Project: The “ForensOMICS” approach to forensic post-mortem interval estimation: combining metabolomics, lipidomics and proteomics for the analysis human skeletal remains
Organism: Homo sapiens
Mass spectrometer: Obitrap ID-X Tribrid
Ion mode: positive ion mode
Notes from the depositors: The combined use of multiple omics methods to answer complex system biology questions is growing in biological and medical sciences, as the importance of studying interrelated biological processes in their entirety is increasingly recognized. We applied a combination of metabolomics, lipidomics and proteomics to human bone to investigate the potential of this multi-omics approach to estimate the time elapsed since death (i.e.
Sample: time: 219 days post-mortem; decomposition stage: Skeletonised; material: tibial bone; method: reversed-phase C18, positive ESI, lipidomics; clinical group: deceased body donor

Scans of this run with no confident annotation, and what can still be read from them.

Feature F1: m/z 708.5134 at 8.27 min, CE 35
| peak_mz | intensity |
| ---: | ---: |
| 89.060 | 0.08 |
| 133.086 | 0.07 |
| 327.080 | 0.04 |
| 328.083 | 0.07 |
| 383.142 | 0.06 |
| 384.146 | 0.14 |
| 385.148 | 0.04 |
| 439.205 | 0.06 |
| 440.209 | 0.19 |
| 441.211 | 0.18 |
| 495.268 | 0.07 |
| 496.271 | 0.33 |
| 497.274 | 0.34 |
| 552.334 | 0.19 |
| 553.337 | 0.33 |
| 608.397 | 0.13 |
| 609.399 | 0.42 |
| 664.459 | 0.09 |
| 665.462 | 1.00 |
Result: Small ions: 89.060 C4H9O2+.

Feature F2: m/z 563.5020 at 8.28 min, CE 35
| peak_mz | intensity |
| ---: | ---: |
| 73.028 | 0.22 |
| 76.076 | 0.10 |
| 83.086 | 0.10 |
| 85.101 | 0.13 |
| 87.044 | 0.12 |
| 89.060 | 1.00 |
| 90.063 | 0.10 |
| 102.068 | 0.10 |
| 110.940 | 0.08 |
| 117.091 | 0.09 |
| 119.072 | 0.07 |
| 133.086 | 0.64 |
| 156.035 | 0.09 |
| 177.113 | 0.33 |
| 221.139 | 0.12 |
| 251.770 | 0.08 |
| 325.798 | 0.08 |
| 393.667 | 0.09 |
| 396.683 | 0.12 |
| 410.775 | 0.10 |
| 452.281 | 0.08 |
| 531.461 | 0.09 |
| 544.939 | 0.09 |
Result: Ion formula probably C36H67O4+.
Peak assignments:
- 73.028 = C3H5O2+
- 83.086 = C6H11+
- 85.101 = C6H13+
- 87.044 = C4H7O2+
- 117.091 = C6H13O2+

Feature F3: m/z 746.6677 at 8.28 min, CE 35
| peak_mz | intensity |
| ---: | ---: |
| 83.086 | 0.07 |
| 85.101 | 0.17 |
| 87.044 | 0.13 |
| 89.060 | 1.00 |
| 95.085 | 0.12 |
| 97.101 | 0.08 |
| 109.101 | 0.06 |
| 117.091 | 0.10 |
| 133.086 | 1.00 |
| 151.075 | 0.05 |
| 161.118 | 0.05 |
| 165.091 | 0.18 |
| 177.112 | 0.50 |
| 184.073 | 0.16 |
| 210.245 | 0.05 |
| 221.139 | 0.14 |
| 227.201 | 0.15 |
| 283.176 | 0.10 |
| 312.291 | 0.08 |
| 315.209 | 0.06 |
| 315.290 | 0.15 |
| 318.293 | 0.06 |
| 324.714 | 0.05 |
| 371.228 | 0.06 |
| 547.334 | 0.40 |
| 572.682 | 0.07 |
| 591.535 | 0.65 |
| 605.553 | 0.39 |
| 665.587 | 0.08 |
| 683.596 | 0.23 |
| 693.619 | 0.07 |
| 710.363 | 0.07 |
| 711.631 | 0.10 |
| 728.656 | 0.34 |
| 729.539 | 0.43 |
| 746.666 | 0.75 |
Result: Precursor loses H2O to 728.656. Small ions: 161.118 C8H17O3+, 117.091 C6H13O2+, 109.101 C8H13+, 97.101 C7H13+, 95.085 C7H11+, 89.060 C4H9O2+, 87.044 C4H7O2+, 85.101 C6H13+, 83.086 C6H11+. The spectrum may be mixed.

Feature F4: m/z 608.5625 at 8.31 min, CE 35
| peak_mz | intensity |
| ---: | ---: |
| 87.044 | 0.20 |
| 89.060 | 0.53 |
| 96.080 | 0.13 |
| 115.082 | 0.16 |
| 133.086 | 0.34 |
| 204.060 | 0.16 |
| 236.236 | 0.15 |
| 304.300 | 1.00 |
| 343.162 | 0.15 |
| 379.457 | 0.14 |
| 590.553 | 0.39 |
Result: Ion formula probably C38H74NO4+.
Peak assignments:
- 87.044 = C4H7O2+
- 96.080 = C6H10N+
- 304.300 = C21H38N+
- 590.553 = C38H72NO3+ (loss of H2O)

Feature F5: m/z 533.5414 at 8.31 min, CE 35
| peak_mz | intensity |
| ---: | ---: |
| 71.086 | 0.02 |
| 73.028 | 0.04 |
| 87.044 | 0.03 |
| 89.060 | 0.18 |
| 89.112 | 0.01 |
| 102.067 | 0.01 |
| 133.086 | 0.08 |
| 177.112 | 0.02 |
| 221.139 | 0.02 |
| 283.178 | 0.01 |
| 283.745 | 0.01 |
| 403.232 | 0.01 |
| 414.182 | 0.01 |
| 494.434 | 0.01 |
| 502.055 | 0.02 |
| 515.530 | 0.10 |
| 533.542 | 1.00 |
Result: Precursor loses H2O to 515.530. Small ions: 89.060 C4H9O2+, 87.044 C4H7O2+, 73.028 C3H5O2+, 71.086 C5H11+. The spectrum may be mixed.

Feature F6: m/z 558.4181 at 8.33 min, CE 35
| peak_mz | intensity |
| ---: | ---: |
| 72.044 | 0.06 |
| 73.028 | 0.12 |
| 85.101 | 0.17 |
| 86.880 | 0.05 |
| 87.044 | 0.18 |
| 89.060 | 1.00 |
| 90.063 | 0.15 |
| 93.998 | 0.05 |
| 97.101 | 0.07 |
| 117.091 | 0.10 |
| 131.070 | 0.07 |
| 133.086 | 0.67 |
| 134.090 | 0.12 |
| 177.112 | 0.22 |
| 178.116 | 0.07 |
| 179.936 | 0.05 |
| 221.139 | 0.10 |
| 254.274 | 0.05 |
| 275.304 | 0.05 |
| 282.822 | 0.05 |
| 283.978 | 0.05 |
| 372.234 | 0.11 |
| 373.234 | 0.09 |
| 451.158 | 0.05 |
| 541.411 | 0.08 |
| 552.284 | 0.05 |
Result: Small ions: 131.070 C6H11O3+, 117.091 C6H13O2+, 97.101 C7H13+, 89.060 C4H9O2+, 87.044 C4H7O2+, 85.101 C6H13+, 73.028 C3H5O2+, 72.044 C3H6NO+. The spectrum may be mixed.

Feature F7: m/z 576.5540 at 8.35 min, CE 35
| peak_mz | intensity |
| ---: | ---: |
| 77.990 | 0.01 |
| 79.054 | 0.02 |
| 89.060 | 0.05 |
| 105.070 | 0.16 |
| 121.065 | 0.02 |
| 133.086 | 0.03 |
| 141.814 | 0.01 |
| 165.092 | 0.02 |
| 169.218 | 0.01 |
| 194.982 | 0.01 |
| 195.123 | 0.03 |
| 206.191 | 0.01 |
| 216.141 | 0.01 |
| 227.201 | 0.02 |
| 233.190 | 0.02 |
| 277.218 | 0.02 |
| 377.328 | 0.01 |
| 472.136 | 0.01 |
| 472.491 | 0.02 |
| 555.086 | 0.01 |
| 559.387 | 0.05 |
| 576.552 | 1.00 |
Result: Small ions: 165.092 C10H13O2+, 121.065 C8H9O+, 105.070 C8H9+, 89.060 C4H9O2+, 79.054 C6H7+.

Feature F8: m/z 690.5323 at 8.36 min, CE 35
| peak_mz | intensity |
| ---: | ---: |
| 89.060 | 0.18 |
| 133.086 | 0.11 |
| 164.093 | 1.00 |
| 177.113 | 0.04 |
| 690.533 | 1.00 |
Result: Small ions: 164.093 C7H10N5+, 89.060 C4H9O2+. The spectrum may be mixed.

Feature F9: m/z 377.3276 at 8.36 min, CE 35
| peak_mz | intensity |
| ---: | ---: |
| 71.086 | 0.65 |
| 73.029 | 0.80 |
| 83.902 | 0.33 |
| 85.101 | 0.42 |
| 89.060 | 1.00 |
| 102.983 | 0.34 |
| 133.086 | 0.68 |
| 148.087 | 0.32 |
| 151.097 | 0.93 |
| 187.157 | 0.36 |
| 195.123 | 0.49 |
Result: C21H45O5+; most likely C21H44O5 as [M+H]+. No structure assigned. Likely class: Organooxygen compounds.
Chance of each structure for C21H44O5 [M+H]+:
- 2-[2-[2-(2-tridecoxyethoxy)ethoxy]ethoxy]ethanol, CCCCCCCCCCCCCOCCOCCOCCOCCO (0.30)
- other (0.70)
Peak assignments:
- 71.086 = C5H11+
- 73.029 = C3H5O2+
- 85.101 = C6H13+
- 151.097 = C6H15O4+
- 195.123 = C8H19O5+

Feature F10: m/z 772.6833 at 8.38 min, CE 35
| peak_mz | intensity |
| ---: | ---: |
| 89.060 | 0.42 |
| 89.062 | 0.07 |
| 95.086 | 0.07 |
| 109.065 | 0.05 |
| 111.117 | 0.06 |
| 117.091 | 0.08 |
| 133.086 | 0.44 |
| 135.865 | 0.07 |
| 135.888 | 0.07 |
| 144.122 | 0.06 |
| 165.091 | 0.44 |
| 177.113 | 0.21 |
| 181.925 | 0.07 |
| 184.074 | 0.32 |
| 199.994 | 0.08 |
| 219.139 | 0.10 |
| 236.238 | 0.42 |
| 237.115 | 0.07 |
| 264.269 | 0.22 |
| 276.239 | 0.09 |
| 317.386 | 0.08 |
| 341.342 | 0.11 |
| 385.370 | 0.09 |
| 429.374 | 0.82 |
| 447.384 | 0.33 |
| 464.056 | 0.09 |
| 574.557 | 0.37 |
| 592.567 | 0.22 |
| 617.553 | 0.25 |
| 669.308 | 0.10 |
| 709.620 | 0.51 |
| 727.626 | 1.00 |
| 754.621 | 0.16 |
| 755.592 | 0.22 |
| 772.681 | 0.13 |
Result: Precursor loses C2H7N to 727.626. Small ions: 165.091 C10H13O2+, 117.091 C6H13O2+, 111.117 C8H15+, 95.086 C7H11+, 89.060 C4H9O2+.

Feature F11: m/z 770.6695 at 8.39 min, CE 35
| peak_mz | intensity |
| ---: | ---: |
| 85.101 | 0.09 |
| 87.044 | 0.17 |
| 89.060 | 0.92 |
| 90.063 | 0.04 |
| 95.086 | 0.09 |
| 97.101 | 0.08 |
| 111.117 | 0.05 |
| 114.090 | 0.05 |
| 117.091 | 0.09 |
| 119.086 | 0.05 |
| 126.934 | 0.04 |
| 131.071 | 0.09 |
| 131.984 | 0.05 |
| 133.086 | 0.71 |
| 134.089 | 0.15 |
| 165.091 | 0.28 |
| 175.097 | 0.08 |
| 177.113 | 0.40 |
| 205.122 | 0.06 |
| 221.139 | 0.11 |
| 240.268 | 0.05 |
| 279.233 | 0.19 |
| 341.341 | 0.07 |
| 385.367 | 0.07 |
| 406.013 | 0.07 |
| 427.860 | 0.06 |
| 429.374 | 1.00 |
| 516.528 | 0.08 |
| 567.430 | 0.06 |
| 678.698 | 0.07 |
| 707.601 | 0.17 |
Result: Ion formula probably C49H88NO5+. This ion alone may not settle the call. The spectrum may be mixed.
Peak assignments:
- 85.101 = C6H13+
- 87.044 = C4H7O2+
- 95.086 = C7H11+
- 97.101 = C7H13+
- 111.117 = C8H15+
- 117.091 = C6H13O2+
- 119.086 = C9H11+
- 131.071 = C6H11O3+
- 165.091 = C10H13O2+
- 175.097 = C8H15O4+
- 205.122 = C13H17O2+
- 240.268 = C16H34N+
- 279.233 = C18H31O2+
- 341.341 = C22H45O2+
- 385.367 = C24H49O3+
- 429.374 = C29H49O2+

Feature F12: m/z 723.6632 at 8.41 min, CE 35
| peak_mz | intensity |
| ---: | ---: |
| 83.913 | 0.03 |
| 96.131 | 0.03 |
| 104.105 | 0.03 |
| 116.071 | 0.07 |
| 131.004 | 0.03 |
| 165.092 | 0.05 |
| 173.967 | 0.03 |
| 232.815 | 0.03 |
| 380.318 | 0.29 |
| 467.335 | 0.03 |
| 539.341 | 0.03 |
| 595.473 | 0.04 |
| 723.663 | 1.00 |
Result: Tentative formulas, best first: C44H87N2O5+ 0.09. Small ions: 116.071 C5H10NO2+.

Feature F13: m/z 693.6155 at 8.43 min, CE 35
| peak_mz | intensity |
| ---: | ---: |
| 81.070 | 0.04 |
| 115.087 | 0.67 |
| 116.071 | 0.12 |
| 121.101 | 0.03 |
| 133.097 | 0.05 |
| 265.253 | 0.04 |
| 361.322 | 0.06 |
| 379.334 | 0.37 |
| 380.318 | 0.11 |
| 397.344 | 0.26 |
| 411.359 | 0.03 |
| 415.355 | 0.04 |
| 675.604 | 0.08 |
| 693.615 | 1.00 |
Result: C42H81N2O5+; most likely C42H80N2O5 as [M+H]+. No structure assigned. Likely class: Carboxylic acids and derivatives.
Chance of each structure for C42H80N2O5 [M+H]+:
- CCCCCCCCCCCCCCCC(CC(=O)NC(CCCN)C(=O)O)OC(=O)CCCCCCCCCC1CC1CCCCCC (0.24)
- CCCCCCCCCC=CCCCCCCCC(=O)OC(CCCCCCCCC)CCCCCCCC(=O)NC(CCCN)C(=O)O (0.03)
- CCCCCCCCC=CCCCCCCCCC(=O)OC(CCCCCCCCCCCCCCC)CC(=O)NC(CCCN)C(=O)O (in silico) (0.03)
- other (0.70)
Peak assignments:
- 81.070 = C6H9+
- 115.087 = C5H11N2O+
- 116.071 = C5H10NO2+
- 121.101 = C9H13+
- 265.253 = C18H33O+
- 361.322 = C23H41N2O+
- 379.334 = C23H43N2O2+
- 380.318 = C23H42NO3+
- 397.344 = C23H45N2O3+
- 411.359 = C24H47N2O3+
- 415.355 = C23H47N2O4+
- 675.604 = C42H79N2O4+ (loss of H2O)
- 693.615 = precursor

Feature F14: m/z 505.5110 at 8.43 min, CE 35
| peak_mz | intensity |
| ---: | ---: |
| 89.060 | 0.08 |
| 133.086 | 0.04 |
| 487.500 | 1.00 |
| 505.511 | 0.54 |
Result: Tentative formulas, best first: C33H65N2O+ 0.63. The first would be C33H64N2O as [M+H]+. Precursor loses H2O to 487.500.

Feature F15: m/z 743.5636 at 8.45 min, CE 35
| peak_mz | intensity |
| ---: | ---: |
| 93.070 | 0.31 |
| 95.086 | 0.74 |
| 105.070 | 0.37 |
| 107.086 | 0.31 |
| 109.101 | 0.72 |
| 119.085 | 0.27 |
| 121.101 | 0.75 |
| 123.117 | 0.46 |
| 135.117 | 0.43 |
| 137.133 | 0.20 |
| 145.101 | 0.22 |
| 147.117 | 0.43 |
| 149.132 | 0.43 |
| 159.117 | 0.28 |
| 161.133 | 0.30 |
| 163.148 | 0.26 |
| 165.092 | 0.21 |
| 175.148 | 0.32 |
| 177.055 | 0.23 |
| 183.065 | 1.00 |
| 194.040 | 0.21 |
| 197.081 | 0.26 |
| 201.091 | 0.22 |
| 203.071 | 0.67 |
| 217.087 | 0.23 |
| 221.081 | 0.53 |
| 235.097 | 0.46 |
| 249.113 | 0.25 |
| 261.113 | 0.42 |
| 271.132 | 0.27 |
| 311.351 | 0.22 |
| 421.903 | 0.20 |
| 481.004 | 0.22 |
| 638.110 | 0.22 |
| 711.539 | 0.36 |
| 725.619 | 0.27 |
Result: Tentative formulas, best first: C49H75O5+ 0.43. Small ions: 163.148 C12H19+, 161.133 C12H17+, 159.117 C12H15+, 149.132 C11H17+, 147.117 C11H15+, 145.101 C11H13+, 137.133 C10H17+, 135.117 C10H15+, 123.117 C9H15+, 121.101 C9H13+, 119.085 C9H11+, 109.101 C8H13+, 107.086 C8H11+, 105.070 C8H9+, 95.086 C7H11+, 93.070 C7H9+.

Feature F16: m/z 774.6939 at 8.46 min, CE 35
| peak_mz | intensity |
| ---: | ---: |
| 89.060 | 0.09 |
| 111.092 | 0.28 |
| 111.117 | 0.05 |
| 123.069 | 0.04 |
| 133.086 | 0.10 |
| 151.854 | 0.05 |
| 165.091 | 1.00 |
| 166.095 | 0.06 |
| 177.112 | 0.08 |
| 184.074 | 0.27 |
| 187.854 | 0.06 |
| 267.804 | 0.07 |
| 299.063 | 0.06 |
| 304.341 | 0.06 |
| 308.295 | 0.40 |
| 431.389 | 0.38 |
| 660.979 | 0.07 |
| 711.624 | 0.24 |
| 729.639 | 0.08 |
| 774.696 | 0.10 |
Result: Small ions: 165.091 C10H13O2+, 111.092 C6H11N2+, 89.060 C4H9O2+.
